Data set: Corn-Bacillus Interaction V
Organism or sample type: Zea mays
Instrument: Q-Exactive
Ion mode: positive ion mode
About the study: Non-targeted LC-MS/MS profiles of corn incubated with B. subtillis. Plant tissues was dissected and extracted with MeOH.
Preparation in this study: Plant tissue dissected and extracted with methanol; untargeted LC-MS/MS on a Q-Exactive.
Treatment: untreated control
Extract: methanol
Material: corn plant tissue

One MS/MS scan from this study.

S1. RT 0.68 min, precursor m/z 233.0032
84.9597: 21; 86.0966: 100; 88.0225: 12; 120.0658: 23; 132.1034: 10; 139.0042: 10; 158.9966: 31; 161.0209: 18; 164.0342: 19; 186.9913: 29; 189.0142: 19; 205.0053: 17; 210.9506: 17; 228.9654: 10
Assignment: Likely calcium adduct ion: CaC6H11NO4S+.
